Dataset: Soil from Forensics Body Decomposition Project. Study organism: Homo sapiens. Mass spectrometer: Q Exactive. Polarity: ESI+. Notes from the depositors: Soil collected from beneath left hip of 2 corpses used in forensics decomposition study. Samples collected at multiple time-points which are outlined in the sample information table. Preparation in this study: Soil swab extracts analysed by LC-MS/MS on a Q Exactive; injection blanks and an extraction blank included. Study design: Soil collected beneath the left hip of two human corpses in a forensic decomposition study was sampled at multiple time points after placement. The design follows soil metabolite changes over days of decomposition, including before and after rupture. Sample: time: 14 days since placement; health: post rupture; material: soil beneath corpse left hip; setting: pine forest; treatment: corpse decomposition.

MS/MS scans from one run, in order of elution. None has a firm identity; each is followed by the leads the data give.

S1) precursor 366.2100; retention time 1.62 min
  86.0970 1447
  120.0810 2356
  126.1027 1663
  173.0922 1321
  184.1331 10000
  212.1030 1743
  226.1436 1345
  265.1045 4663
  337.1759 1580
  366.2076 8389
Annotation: Candidate ion formulas, none certain: C20H32NO3S+ 0.55. If right, neutral C20H31NO3S, [M+H]+. Assuming C20H32NO3S+: fragments: 226.1436 C12H20NO3+, 184.1331 C10H18NO2+, 120.0810 C8H10N+, 86.0970 C5H12N+.

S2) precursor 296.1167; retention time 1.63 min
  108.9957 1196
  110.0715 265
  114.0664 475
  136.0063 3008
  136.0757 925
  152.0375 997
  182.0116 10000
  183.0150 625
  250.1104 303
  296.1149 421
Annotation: Assigned ions: 182.0116 C4H8NO5S+, 136.0063 C3H6NO3S+. Ion C11H22NO6S+, likely [M+H]+ of C11H21NO6S; structure open. Estimated probability 0.87.
Chance of each structure for C11H21NO6S [M+H]+: CCCCCC(=O)CC(NCCS(=O)(=O)O)C(=O)O (in silico): 0.19 | none of these: 0.81

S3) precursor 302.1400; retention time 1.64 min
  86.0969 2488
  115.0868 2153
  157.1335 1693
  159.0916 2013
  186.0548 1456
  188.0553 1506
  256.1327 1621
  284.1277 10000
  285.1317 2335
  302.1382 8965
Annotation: Peaks explained: 284.1277 C17H18NO3+, 86.0969 C5H12N+. Tentative composition C17H20NO4+. Estimated probability 0.52.

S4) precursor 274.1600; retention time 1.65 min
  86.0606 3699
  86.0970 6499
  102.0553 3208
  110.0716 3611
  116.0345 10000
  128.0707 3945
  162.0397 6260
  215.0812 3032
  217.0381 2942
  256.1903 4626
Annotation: Low-mass fragments fit 128.0707 C6H10NO2+, 86.0970 C5H12N+, 86.0606 C4H8NO+.

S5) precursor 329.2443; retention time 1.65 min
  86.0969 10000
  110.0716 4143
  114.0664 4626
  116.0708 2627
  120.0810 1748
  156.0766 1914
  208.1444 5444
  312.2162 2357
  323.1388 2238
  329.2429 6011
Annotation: Low-mass fragments fit 114.0664 C4H8N3O+, 110.0716 C5H8N3+, 86.0969 C5H12N+. Possible markers: 110.0716 (histidine immonium), 86.0969 (leucine or isoleucine immonium).

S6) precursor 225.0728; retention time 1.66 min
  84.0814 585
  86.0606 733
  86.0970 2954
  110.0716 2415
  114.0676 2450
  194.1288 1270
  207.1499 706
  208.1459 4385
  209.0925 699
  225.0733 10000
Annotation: No confident match or formula.

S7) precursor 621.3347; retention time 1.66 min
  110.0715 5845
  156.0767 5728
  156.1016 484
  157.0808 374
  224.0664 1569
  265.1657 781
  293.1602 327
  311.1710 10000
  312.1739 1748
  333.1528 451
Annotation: Ion C28H45N8O8+, likely [2M+H]+ of C14H22N4O4; structure open. This ion alone may not settle the call. Estimated probability 0.85.

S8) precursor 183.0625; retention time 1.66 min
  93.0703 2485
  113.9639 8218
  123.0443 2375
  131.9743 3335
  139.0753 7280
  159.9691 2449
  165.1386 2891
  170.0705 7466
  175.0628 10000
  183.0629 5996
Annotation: No confident match or formula.

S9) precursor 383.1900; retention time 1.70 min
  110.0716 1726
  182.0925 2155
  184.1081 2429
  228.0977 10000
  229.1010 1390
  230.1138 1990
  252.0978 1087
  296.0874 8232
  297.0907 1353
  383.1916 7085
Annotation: Fragment formulas: 296.0874 C12H14N3O6+, 230.1138 C9H16N3O4+, 228.0977 C9H14N3O4+, 184.1081 C8H14N3O2+, 182.0925 C8H12N3O2+, 110.0716 C5H8N3+. Ion C17H27N4O6+, likely [M+H]+ of C17H26N4O6; structure open. Estimated probability 0.73.

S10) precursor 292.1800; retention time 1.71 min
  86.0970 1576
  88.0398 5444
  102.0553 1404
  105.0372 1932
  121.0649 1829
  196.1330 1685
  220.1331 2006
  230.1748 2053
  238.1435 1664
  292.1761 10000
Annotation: Low-mass fragments fit 102.0553 C4H8NO2+, 88.0398 C3H6NO2+, 86.0970 C5H12N+. Possible markers: 86.0970 (leucine or isoleucine immonium).

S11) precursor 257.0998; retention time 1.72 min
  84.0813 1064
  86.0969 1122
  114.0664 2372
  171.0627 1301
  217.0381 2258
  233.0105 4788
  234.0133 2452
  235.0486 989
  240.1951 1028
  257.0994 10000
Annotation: Low-mass fragments fit 114.0664 C4H8N3O+, 86.0969 C5H12N+, 84.0813 C5H10N+. Possible markers: 86.0969 (leucine or isoleucine immonium), 84.0813 (lysine or pipecolate immonium).

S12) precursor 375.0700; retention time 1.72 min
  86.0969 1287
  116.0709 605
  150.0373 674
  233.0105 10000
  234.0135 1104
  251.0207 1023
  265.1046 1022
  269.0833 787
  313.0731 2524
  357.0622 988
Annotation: Low-mass fragments fit 116.0709 C5H10NO2+, 86.0969 C5H12N+.

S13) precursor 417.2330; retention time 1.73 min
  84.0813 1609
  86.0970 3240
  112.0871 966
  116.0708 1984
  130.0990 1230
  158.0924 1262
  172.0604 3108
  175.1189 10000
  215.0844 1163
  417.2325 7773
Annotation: Low-mass fragments fit 116.0708 C5H10NO2+, 86.0970 C5H12N+, 84.0813 C5H10N+. Possible markers: 86.0970 (leucine or isoleucine immonium), 84.0813 (lysine or pipecolate immonium).

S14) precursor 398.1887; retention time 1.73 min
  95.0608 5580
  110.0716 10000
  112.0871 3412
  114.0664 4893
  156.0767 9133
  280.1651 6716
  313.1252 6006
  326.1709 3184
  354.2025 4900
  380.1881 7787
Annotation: Low-mass fragments fit 156.0767 C6H10N3O2+, 110.0716 C5H8N3+, 95.0608 C5H7N2+. Possible markers: 110.0716 (histidine immonium).

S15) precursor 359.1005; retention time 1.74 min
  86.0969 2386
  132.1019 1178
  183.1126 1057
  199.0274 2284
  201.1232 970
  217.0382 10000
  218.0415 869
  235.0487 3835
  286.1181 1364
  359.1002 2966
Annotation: Low-mass fragments fit 132.1019 C6H14NO2+, 86.0969 C5H12N+. Possible markers: 86.0969 (leucine or isoleucine immonium).

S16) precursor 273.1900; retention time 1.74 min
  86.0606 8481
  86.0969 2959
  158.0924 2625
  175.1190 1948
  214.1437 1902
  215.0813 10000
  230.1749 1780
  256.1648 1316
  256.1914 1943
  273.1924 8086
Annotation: Neutral losses: NH3 to 256.1648. Low-mass fragments fit 86.0969 C5H12N+. Possible markers: 86.0969 (leucine or isoleucine immonium).

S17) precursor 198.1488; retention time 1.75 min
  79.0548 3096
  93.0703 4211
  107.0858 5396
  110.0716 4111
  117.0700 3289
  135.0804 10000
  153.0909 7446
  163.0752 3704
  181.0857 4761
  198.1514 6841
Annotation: Candidate ion formulas, none certain: C11H20NO2+ 0.88. Neutral losses: C2H7N to 153.0909, C3H9NO2 to 107.0858. Low-mass fragments fit 107.0858 C8H11+, 93.0703 C7H9+, 79.0548 C6H7+.

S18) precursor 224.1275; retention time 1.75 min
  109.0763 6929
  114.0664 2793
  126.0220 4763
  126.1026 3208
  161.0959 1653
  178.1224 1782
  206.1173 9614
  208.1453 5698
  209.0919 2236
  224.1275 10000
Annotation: Fragments: 206.1173 C12H16NO2+, 178.1224 C11H16NO+, 161.0959 C11H13O+. Tentative composition C12H18NO3+.

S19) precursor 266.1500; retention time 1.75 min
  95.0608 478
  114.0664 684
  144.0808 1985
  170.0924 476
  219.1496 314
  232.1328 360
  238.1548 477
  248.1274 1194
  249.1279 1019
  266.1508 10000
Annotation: Ion C13H20N3O3+, likely [M+H]+ of C13H19N3O3; structure open. A better scan would help confirm this. Estimated probability 0.73.

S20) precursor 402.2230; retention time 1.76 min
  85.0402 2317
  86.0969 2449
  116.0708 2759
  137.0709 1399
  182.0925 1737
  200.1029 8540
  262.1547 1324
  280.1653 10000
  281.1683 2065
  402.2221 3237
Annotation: Candidate ion formulas, none certain: C18H32N3O7+ 0.89. If right, neutral C18H31N3O7, [M+H]+. Low-mass fragments fit 116.0708 C5H10NO2+, 86.0969 C5H12N+, 85.0402 C3H5N2O+. Possible markers: 86.0969 (leucine or isoleucine immonium).

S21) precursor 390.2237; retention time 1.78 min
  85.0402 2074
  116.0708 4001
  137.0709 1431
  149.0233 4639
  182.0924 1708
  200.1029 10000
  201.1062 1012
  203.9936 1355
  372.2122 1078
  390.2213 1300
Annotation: Low-mass fragments fit 137.0709 C7H9N2O+, 116.0708 C5H10NO2+, 85.0402 C3H5N2O+.

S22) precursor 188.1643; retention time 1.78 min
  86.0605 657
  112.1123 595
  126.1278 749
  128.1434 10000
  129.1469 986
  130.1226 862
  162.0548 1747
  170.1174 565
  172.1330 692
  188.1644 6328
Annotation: Fragments: 172.1330 C9H18NO2+, 130.1226 C7H16NO+, 128.1434 C8H18N+, 126.1278 C8H16N+, 112.1123 C7H14N+, 86.0605 C4H8NO+. Ion C10H22NO2+, likely [M+H]+ of C10H21NO2; structure open. Estimated probability 0.84.

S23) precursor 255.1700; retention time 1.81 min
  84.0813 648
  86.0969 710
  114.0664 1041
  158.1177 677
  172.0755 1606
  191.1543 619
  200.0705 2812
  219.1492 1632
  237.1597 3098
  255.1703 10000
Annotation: Tentative composition C13H23N2O3+. Estimated probability 0.71.

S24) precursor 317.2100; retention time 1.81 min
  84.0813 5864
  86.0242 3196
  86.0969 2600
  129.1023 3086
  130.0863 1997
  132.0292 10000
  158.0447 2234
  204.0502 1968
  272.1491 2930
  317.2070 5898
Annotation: Low-mass fragments fit 129.1023 C6H13N2O+, 86.0242 C3H4NO2+, 84.0813 C5H10N+. Possible markers: 84.0813 (lysine or pipecolate immonium).

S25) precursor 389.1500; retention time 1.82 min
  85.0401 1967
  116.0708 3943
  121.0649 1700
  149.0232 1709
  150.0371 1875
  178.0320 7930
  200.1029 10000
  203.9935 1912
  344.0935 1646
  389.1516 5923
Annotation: Neutral losses: C2H7N to 344.0935. Low-mass fragments fit 121.0649 C8H9O+, 116.0708 C5H10NO2+, 85.0401 C3H5N2O+.

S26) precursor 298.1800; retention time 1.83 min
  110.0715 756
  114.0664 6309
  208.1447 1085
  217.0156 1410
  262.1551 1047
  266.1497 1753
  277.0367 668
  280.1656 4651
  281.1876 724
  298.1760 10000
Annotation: Low-mass fragments fit 110.0715 C5H8N3+.

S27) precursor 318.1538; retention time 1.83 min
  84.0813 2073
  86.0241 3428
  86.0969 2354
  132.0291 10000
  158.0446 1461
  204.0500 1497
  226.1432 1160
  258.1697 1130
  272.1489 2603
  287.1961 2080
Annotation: Ion C14H24NO7+, likely [M+H]+ of C14H23NO7; structure open. Estimated probability 0.81.

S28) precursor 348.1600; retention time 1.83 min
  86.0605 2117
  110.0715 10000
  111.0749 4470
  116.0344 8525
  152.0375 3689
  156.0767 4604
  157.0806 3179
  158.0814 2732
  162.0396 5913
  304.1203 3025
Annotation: Low-mass fragments fit 156.0767 C6H10N3O2+, 116.0344 C4H6NO3+, 110.0715 C5H8N3+. Possible markers: 110.0715 (histidine immonium).

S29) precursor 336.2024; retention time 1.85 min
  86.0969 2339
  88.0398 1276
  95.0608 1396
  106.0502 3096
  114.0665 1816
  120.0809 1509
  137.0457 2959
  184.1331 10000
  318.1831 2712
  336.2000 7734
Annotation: Candidate ion formulas, none certain: C15H30NO7+ 0.13; C16H26N5O3+ 0.12. Low-mass fragments fit 137.0457 C5H5N4O+, 106.0502 C3H8NO3+, 86.0969 C5H12N+. Possible markers: 86.0969 (leucine or isoleucine immonium).

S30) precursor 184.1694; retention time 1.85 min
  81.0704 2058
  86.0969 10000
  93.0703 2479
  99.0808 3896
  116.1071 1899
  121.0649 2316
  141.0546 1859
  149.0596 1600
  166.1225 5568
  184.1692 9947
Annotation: Assigned ions: 99.0808 C6H11O+, 93.0703 C7H9+, 86.0969 C5H12N+, 81.0704 C6H9+. Ion C11H22NO+, likely [M+H]+ of C11H21NO; structure open. Estimated probability 0.85.

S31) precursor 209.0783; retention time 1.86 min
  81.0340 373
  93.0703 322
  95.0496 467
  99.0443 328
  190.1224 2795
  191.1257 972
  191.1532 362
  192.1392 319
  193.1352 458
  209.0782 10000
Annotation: Low-mass fragments fit 99.0443 C5H7O2+, 95.0496 C6H7O+, 81.0340 C5H5O+.

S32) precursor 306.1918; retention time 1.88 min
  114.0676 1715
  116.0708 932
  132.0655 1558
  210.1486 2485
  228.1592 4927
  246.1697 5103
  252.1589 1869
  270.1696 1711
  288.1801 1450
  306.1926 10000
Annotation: Tentative composition C14H28NO6+. This ion alone may not settle the call. Estimated probability 0.75.

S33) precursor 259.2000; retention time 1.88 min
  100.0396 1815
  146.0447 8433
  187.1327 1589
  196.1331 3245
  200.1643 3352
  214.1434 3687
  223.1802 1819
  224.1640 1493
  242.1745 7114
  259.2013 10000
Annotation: Fragments: 242.1745 C13H24NO3+, 223.1802 C13H23N2O+, 214.1434 C11H20NO3+, 200.1643 C11H22NO2+, 196.1331 C11H18NO2+, 100.0396 C4H6NO2+. Ion C13H27N2O3+, likely [M+H]+ of C13H26N2O3; structure open. Estimated probability 0.95.
Chance of each structure for C13H26N2O3 [M+H]+: NCCCCNC(=O)CCCCCCCC(=O)O (in silico): 0.15 | none of these: 0.85

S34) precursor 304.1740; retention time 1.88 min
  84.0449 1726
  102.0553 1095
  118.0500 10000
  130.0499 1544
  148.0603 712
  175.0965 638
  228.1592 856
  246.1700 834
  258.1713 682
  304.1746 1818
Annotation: Ion C14H26NO6+, likely [M+H]+ of C14H25NO6; structure open. Estimated probability 0.83.
